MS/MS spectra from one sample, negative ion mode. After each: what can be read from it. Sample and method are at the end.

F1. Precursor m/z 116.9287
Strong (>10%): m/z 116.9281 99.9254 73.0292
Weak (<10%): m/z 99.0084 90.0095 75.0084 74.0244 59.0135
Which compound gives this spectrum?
Unknown. RT 328 s. CE 35.

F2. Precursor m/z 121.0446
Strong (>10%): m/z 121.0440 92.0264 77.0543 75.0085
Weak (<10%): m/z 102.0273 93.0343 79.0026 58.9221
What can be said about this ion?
Mass differences fit CO2 to 77.0543. The spectrum may be mixed. RT 328 s. CE 35.

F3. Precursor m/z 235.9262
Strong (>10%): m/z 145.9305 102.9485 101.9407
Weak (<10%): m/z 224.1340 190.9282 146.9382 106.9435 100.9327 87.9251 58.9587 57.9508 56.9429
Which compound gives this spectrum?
Likely inorganic or metal-containing ion. Confidence 0.80. RT 329 s. CE 35.

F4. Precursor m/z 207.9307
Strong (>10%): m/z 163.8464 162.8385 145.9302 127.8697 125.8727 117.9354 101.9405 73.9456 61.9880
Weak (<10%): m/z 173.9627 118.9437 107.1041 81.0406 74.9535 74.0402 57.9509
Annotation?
Likely inorganic or metal-containing ion. Confidence 0.80. RT 329 s. CE 35.

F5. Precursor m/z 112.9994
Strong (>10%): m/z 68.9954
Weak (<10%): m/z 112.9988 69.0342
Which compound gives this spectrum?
The ion is C3HN2O3-. Much of the strong signal is not assigned to this ion. The spectrum may be mixed. RT 330 s. CE 35.

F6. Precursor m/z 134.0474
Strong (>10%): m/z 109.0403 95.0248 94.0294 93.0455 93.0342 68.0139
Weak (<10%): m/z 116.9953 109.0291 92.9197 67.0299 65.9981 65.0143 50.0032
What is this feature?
The ion is C5H4N5-. This scan alone may not settle the call. RT 330 s. CE 35.

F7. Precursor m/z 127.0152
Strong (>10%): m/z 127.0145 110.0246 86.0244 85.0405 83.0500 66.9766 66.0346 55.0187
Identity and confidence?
Best ion formula, uncertain: C4H3N2O3-. The spectrum may be mixed. RT 330 s. CE 35.

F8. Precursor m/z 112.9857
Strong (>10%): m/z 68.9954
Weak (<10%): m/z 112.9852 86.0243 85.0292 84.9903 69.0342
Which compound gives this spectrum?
Mass differences fit CO2 to 68.9954. C2F3O2-; most likely C2HF3O2 as [M-H]-. No structure assigned. Likely class: Carboxylic acids and derivatives. Confidence 0.88. RT 331 s. CE 35.
Candidates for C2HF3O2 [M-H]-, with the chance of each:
0.52 Trifluoroacetic acid, O=C(O)C(F)(F)F
0.48 other

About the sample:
Sample origin: Homo sapiens
MS platform: Thermo Orbitrap Fusion Lumos Tribrid
Study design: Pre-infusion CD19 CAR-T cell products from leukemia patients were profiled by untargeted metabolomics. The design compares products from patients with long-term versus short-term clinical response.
Sample: method: reversed-phase negative mode; clinical group: leukemia; material: pre-infusion CD19 CAR-T cells; sample source: CAR-T cells; outcome: Long term responders
Data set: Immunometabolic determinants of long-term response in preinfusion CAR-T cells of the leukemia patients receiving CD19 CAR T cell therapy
